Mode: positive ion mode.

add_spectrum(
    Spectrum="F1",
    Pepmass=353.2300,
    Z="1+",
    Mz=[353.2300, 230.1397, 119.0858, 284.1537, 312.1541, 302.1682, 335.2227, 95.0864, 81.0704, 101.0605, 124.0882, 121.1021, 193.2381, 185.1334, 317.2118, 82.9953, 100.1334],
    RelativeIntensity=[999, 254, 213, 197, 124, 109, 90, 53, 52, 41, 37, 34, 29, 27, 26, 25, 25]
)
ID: Best ion formula, uncertain: C18H34NaO5+. This ion alone may not settle the call. Elutes at 4.7 min.

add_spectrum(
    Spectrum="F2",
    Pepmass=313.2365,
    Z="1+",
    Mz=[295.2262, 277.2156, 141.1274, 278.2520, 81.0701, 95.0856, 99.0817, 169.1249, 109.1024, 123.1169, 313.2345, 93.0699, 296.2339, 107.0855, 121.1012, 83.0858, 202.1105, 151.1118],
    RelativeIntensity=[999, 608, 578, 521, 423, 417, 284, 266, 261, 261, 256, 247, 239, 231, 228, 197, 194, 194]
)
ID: Neutral losses: H2O to 295.2262, 2 H2O to 277.2156. By mass alone: 107.0855 C8H11+, 95.0856 C7H11+, 93.0699 C7H9+, 83.0858 C6H11+, 81.0701 C6H9+. Elutes at 4.7 min.

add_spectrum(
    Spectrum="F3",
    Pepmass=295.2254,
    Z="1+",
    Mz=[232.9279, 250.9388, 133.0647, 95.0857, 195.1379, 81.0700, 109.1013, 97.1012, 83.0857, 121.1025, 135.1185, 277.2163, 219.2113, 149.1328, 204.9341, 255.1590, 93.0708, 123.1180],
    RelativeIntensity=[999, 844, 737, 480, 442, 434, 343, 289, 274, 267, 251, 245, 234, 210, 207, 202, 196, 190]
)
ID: Best ion formula, uncertain: C18H31O3+. Elutes at 4.7 min.

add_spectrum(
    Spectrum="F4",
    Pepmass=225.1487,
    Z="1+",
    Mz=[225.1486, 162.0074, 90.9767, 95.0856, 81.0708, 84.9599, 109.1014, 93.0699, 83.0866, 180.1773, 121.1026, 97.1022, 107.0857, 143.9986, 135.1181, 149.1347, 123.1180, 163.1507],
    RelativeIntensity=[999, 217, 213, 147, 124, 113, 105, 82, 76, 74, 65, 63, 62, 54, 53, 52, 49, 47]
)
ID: Best ion formula, uncertain: C13H21O3+. The call may need more than this one scan. Elutes at 4.7 min.

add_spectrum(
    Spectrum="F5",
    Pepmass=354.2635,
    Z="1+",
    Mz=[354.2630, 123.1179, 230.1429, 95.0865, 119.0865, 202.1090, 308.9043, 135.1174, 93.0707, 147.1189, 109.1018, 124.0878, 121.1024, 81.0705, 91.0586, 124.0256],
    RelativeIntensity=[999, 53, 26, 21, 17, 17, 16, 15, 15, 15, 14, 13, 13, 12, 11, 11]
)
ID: Best ion formula, uncertain: C20H36NO4+. Elutes at 4.7 min.

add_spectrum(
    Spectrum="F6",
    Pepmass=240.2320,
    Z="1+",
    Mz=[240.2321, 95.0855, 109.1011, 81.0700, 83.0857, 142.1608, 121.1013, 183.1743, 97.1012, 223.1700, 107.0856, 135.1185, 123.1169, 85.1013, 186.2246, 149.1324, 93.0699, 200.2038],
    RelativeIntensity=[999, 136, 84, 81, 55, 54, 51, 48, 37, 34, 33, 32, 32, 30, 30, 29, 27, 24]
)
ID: Best ion formula, uncertain: C15H30NO+. Elutes at 4.7 min.
Annotated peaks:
  240.2321 C15H30NO+ (precursor)
  183.1743 C12H23O+
  109.1011 C8H13+
  107.0856 C8H11+
  97.1012 C7H13+
  95.0855 C7H11+
  93.0699 C7H9+
  85.1013 C6H13+
  83.0857 C6H11+
  81.0700 C6H9+

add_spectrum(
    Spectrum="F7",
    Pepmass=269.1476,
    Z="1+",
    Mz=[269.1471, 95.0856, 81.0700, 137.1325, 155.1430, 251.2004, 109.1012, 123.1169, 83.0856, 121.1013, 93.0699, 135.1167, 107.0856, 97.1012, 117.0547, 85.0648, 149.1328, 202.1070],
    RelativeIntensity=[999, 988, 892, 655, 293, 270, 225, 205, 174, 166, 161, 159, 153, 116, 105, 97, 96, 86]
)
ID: By mass alone: 117.0547 C5H9O3+, 109.1012 C8H13+, 97.1012 C7H13+, 95.0856 C7H11+, 83.0856 C6H11+, 81.0700 C6H9+. Elutes at 4.7 min.

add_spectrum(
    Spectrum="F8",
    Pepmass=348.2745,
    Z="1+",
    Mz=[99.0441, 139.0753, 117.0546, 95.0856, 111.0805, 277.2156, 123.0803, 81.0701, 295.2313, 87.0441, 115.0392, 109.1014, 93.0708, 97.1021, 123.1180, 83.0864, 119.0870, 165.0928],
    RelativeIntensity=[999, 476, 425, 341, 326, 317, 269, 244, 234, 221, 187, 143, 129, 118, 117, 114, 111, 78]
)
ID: Ion C18H38NO5+, likely [M+NH4]+ of C18H34O5; structure open. Elutes at 4.8 min.
Annotated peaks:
  277.2156 C18H29O2+
  139.0753 C8H11O2+
  123.0803 C8H11O+
  117.0546 C5H9O3+
  115.0392 C5H7O3+
  111.0805 C7H11O+
  109.1014 C8H13+
  99.0441 C5H7O2+
  97.1021 C7H13+
  95.0856 C7H11+
  93.0708 C7H9+
  87.0441 C4H7O2+
  83.0864 C6H11+
  81.0701 C6H9+

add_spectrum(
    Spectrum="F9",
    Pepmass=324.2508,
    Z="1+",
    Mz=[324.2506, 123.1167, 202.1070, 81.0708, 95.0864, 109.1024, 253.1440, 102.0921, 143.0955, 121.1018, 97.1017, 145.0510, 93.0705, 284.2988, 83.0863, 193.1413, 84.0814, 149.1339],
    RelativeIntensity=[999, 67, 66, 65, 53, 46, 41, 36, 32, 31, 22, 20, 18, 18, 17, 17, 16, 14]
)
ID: The ion is C17H35NNaO3+. This ion alone may not settle the call. Elutes at 4.8 min.

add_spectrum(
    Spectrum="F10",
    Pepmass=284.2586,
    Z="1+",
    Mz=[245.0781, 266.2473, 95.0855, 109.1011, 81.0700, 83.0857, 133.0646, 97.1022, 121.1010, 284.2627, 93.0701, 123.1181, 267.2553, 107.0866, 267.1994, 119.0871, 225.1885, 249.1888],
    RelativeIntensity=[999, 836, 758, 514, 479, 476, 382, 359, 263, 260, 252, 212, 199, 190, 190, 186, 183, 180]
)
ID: The ion is C17H34NO2+. Elutes at 4.8 min.
Annotated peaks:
  266.2473 C17H32NO+
  109.1011 C8H13+
  97.1022 C7H13+
  95.0855 C7H11+
  93.0701 C7H9+
  83.0857 C6H11+
  81.0700 C6H9+

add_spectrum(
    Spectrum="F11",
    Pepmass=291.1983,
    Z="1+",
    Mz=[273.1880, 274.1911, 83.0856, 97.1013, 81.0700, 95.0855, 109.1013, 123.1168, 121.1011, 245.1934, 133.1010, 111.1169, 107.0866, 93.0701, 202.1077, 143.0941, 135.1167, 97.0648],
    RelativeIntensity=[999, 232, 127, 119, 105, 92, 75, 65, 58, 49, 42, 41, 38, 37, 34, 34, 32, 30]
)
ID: Candidate ion formulas, none certain: C15H31O3S+ (score 0.62, explains 79%). If right, neutral C15H30O3S, [M+H]+. Assuming C15H31O3S+: fragment formulas: 273.1880 C15H29O2S+, 245.1934 C14H29OS+, 133.1010 C10H13+, 111.1169 C8H15+, 109.1013 C8H13+, 97.1013 C7H13+, 95.0855 C7H11+, 83.0856 C6H11+, 81.0700 C6H9+. Neutral losses: H2O to 273.1880. Elutes at 4.8 min.

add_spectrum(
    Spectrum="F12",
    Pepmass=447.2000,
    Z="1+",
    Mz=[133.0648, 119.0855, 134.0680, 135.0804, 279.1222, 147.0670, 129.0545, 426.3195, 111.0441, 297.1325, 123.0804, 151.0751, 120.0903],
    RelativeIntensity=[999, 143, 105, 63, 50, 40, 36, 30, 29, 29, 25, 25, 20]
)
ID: Ion C24H31O8+, likely [M+H]+ of C24H30O8; structure open. Class: Benzene and substituted derivatives. Elutes at 4.8 min.
Annotated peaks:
  279.1222 C15H19O5+
  135.0804 C9H11O+
  133.0648 C9H9O+
  119.0855 C9H11+

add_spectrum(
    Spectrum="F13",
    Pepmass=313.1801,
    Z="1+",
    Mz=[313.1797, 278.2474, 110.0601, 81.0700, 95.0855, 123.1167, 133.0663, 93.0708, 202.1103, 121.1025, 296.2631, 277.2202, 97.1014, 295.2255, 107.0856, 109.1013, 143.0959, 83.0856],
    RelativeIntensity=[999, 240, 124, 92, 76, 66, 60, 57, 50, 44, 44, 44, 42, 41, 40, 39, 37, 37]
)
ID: Best ion formula, uncertain: C20H25O3+. A better scan would help confirm this. Elutes at 4.8 min.

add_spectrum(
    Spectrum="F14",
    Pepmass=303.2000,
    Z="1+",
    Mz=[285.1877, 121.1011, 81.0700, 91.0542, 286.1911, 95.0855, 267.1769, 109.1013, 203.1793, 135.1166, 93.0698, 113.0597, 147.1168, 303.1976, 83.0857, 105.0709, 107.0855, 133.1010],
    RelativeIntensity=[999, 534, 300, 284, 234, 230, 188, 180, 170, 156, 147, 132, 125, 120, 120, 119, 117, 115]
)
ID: Best ion formula, uncertain: C16H31O3S+. Elutes at 4.9 min.
Annotated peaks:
  303.1976 C16H31O3S+ (precursor)
  285.1877 C16H29O2S+
  267.1769 C16H27OS+
  203.1793 C15H23+
  147.1168 C11H15+
  133.1010 C10H13+
  113.0597 C6H9O2+
  109.1013 C8H13+
  107.0855 C8H11+
  105.0709 C8H9+
  95.0855 C7H11+
  93.0698 C7H9+
  91.0542 C7H7+
  83.0857 C6H11+
  81.0700 C6H9+

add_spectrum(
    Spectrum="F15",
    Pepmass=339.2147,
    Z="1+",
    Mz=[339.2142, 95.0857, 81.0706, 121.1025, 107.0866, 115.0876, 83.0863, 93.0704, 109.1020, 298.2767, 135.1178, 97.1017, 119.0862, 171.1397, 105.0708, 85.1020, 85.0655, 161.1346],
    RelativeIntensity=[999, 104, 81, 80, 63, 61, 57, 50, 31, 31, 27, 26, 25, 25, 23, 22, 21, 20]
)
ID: Best ion formula, uncertain: C17H32NaO5+. This ion alone may not settle the call. Elutes at 4.9 min.
Annotated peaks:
  339.2142 C17H32NaO5+ (precursor)
  119.0862 C9H11+
  109.1020 C8H13+
  105.0708 C8H9+
  97.1017 C7H13+
  95.0857 C7H11+
  93.0704 C7H9+
  85.1020 C6H13+
  85.0655 C5H9O+
  83.0863 C6H11+
  81.0706 C6H9+

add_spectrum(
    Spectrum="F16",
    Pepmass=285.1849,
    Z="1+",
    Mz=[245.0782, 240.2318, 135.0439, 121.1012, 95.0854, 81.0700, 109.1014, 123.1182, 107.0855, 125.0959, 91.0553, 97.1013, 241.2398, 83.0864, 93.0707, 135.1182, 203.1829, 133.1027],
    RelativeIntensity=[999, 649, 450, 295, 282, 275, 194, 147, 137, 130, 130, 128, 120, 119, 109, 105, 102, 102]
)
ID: By mass alone: 109.1014 C8H13+, 107.0855 C8H11+, 97.1013 C7H13+, 95.0854 C7H11+, 93.0707 C7H9+, 83.0864 C6H11+, 81.0700 C6H9+. Elutes at 4.9 min.

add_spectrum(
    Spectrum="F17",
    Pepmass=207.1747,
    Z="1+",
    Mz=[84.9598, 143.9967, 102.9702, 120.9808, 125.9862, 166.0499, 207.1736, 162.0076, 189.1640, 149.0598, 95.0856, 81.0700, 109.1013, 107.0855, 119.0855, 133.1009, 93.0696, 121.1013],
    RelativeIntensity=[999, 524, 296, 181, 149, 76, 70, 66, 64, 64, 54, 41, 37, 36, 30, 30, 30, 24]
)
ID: The ion is C14H23O+. Much of the strong signal is not assigned to this ion. Elutes at 4.9 min.

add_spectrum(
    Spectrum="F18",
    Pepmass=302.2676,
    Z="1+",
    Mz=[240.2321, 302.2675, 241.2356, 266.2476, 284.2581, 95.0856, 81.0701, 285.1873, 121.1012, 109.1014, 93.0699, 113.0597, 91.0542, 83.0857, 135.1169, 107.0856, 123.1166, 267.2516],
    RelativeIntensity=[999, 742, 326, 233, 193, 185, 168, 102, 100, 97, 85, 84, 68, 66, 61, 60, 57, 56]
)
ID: Best ion formula, uncertain: C17H36NO3+. A better scan would help confirm this. Elutes at 4.9 min.
Annotated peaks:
  302.2675 C17H36NO3+ (precursor)
  284.2581 C17H34NO2+
  266.2476 C17H32NO+
  240.2321 C15H30NO+
  113.0597 C6H9O2+
  109.1014 C8H13+
  107.0856 C8H11+
  95.0856 C7H11+
  93.0699 C7H9+
  91.0542 C7H7+
  83.0857 C6H11+
  81.0701 C6H9+

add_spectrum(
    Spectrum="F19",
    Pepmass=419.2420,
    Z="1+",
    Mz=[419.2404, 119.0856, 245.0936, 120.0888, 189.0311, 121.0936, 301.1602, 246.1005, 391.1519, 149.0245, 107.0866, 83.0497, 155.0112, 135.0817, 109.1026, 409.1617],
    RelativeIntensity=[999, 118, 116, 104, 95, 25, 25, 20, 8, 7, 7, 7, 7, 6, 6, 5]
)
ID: Best ion formula, uncertain: C22H36NaO6+. This ion alone may not settle the call. Elutes at 5.0 min.

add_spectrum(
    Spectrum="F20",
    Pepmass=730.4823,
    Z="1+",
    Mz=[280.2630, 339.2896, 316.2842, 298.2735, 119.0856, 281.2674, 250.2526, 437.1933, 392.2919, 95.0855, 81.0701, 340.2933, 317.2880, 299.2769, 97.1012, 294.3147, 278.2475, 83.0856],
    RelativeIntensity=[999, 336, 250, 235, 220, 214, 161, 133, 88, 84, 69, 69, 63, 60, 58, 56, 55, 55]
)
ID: By mass alone: 119.0856 C9H11+, 97.1012 C7H13+, 95.0855 C7H11+, 83.0856 C6H11+, 81.0701 C6H9+. Elutes at 5.0 min.

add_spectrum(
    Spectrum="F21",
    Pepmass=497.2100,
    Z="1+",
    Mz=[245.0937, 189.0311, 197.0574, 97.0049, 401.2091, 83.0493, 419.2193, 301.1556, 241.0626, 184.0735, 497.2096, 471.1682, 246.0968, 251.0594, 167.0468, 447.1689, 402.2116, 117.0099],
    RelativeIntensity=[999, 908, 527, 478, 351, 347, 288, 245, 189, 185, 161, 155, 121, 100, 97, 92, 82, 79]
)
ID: Likely calcium adduct ion: CaC18H39N3O8S+. Elutes at 5.1 min.

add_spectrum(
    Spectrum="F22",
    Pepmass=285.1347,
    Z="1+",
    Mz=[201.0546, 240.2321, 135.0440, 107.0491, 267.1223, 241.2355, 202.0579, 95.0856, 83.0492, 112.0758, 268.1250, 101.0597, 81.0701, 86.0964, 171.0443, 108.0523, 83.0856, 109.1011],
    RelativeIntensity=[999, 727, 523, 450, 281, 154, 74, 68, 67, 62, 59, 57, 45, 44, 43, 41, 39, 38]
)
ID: Best ion formula, uncertain: C14H21O6+. A better scan would help confirm this. Elutes at 5.1 min.
Annotated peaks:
  267.1223 C14H19O5+
  201.0546 C12H9O3+
  171.0443 C11H7O2+
  135.0440 C8H7O2+
  107.0491 C7H7O+
  101.0597 C5H9O2+
  95.0856 C7H11+
  83.0492 C5H7O+
  81.0701 C6H9+

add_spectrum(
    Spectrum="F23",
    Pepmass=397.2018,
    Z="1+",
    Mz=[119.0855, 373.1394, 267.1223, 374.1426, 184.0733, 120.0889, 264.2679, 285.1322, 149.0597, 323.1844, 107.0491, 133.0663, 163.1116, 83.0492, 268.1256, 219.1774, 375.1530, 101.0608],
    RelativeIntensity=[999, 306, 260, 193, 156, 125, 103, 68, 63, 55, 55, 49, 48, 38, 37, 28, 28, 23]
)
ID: The ion is C24H29O5+. A better scan would help confirm this. Elutes at 5.1 min.
Annotated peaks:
  267.1223 C14H19O5+
  184.0733 C9H12O4+•
  163.1116 C11H15O+
  149.0597 C9H9O2+
  119.0855 C9H11+
  107.0491 C7H7O+
Structure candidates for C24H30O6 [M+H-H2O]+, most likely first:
  Dimethyldibenzylidene sorbitol, Cc1ccc(C2OC3COC(c4ccc(C)c(C)c4)OC3C(C(O)CO)O2)cc1C: 0.17
  Cc1ccc(C)c(C2OC3COC(c4cc(C)ccc4C)OC3C(C(O)CO)O2)c1: 0.06
  not listed: 0.77

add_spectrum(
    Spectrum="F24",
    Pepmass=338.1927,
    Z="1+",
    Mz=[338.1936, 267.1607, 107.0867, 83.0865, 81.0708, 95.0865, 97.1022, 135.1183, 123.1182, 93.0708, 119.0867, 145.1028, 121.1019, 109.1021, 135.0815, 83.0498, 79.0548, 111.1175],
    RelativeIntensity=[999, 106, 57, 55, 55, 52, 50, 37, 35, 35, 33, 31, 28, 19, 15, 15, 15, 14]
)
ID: By mass alone: 111.1175 C8H15+, 109.1021 C8H13+, 97.1022 C7H13+, 95.0865 C7H11+, 93.0708 C7H9+, 83.0865 C6H11+, 83.0498 C5H7O+, 81.0708 C6H9+, 79.0548 C6H7+. Elutes at 5.1 min.

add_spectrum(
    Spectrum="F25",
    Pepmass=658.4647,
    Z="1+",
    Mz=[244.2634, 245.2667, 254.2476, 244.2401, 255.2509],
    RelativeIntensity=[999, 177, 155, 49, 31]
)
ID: Candidate ion formulas, none certain: C32H69NO10P+ (score 0.20, explains 78%). Elutes at 5.2 min.

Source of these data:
The study covers: Homo sapiens, Propionibacterium acnes
MS platform: Q Exactive
Preparation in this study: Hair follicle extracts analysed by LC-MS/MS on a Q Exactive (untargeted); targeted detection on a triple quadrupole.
Study: hair follicles propimycin detection
Keywords: skin, hair follicles, antibiotics, propimycin, cyclic peptide
